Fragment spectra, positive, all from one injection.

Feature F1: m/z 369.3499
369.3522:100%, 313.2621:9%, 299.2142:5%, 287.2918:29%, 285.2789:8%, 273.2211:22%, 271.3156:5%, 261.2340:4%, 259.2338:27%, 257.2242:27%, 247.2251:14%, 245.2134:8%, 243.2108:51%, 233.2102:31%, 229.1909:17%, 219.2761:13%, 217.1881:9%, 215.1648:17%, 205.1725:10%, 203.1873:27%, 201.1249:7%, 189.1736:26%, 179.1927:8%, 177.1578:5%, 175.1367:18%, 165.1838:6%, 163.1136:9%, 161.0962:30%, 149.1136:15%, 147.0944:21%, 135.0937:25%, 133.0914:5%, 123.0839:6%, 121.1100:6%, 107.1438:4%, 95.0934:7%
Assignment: The ion is C27H45+. A better scan would help confirm this. Some main peaks are unassigned, so the spectrum may be mixed. Retention 28.4 min.

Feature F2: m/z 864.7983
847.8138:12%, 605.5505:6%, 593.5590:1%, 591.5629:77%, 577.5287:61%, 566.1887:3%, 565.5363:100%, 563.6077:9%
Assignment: The ion is C54H106NO6+. A better scan would help confirm this. Retention 28.5 min.

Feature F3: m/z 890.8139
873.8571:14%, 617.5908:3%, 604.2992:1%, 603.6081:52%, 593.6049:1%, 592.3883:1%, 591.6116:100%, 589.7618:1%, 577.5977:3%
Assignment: The ion is C56H108NO6+. A better scan would help confirm this. Retention 28.5 min.

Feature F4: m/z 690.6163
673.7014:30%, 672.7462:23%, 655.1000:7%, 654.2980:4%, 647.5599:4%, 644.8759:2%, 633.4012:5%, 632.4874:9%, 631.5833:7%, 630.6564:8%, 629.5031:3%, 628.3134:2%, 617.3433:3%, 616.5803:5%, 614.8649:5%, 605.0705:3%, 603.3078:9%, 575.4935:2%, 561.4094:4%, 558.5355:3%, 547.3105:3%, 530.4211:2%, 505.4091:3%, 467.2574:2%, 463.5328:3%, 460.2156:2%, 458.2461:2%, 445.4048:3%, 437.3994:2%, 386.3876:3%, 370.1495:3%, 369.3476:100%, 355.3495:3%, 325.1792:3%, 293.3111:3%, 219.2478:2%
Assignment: Ion formula probably C47H80NO2+. Some main peaks are unassigned, so the spectrum may be mixed. Retention 28.5 min.

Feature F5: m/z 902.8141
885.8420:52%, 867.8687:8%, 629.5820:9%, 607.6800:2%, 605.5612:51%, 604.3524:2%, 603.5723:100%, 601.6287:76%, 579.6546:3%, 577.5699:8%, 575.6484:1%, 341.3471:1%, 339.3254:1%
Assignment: Ion formula probably C57H108NO6+. Retention 28.5 min.
Annotated peaks: 601.6287 C42H81O+; 603.5723 C40H75O3+

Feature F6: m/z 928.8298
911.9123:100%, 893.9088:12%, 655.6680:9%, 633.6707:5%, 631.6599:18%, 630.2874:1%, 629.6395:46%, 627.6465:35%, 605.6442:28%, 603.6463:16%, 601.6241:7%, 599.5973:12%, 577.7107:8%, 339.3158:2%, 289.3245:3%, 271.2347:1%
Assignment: Ion formula probably C59H110NO6+. Retention 28.5 min.

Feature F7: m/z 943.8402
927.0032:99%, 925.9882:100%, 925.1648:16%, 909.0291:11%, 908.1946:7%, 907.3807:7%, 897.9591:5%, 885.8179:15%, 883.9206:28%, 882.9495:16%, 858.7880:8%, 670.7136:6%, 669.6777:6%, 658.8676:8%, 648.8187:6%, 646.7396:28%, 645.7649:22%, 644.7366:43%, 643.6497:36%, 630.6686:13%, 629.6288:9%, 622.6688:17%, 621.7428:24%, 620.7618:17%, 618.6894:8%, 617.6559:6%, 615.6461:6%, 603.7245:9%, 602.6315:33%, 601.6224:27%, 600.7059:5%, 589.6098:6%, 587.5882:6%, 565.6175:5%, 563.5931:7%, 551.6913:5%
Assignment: Ion formula probably C59H111N2O6+. This ion alone may not settle the call. Retention 28.5 min.

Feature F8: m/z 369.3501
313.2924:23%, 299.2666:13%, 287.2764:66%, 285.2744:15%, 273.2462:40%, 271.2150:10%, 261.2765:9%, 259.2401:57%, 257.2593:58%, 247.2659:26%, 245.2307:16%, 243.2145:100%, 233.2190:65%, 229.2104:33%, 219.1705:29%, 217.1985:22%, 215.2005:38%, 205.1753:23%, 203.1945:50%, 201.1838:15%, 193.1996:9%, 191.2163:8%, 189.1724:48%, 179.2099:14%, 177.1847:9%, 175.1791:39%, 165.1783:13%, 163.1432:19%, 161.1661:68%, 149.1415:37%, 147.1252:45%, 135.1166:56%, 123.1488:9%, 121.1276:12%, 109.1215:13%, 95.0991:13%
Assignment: Ion formula probably C27H45+. A better scan would help confirm this. Some main peaks are unassigned, so the spectrum may be mixed. Retention 28.6 min.

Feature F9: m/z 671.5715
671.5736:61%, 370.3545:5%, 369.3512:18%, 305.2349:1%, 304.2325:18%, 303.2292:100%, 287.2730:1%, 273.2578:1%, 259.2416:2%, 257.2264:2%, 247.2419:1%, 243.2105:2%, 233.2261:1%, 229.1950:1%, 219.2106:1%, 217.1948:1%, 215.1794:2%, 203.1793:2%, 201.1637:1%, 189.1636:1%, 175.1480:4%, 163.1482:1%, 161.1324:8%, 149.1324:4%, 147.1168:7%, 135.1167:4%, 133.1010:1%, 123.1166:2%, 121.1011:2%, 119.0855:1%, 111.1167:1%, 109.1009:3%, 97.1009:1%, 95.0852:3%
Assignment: A weak lead: CE 18:2, C45H76O2, [M+Na]+. Retention 28.6 min.
Annotated peaks: 135.1167 C10H15+; 147.1168 C11H15+; 161.1324 C12H17+; 303.2292 C18H32NaO2+; 369.3512 C27H45+; 671.5736 precursor

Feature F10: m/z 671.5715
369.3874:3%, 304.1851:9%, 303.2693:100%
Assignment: The ion is C45H76NaO2+. A better scan would help confirm this. Retention 28.6 min.

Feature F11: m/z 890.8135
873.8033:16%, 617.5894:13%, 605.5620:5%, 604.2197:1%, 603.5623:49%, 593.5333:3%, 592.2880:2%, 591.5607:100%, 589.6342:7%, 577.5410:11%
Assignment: The ion is C56H108NO6+. A better scan would help confirm this. Retention 28.6 min.

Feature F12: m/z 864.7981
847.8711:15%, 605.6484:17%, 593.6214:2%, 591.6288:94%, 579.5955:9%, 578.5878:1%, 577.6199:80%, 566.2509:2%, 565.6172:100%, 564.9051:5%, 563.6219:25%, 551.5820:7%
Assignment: The ion is C54H106NO6+. A better scan would help confirm this. Retention 28.6 min.

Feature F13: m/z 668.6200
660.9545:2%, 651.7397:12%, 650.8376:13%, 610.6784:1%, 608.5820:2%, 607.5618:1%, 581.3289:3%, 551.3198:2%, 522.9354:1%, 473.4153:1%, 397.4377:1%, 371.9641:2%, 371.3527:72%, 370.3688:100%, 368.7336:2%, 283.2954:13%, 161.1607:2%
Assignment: The ion is C41H82NO5+. Class: Glycerolipids. A better scan would help confirm this. Retention 28.7 min.
Annotated peaks: 370.3688 C23H48NO2+; 371.3527 C23H47O3+

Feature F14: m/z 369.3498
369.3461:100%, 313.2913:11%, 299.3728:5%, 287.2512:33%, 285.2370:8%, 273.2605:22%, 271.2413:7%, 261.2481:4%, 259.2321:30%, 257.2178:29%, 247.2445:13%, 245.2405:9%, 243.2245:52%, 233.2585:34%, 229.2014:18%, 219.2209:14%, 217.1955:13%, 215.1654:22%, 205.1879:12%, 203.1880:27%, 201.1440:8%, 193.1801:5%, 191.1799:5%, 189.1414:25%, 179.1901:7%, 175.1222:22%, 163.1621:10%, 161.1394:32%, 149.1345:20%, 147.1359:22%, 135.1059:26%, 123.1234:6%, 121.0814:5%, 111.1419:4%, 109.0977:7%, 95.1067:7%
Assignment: Low-mass fragments fit 161.1394 C6H17N4O+. No formula scored well. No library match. Retention 28.7 min.

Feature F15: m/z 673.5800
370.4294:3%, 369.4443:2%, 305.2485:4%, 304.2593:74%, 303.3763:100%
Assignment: Ion formula probably C45H76NaO2+. The selected precursor is its M+2 isotope peak. Retention 28.8 min.

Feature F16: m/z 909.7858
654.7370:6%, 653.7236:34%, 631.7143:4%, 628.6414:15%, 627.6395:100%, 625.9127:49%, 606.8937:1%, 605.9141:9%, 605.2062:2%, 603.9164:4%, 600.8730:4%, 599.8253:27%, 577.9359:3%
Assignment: The ion is C57H106NaO6+. A better scan would help confirm this. Retention 28.9 min.

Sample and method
Acquired on: LTQ Velos ETD
Preparation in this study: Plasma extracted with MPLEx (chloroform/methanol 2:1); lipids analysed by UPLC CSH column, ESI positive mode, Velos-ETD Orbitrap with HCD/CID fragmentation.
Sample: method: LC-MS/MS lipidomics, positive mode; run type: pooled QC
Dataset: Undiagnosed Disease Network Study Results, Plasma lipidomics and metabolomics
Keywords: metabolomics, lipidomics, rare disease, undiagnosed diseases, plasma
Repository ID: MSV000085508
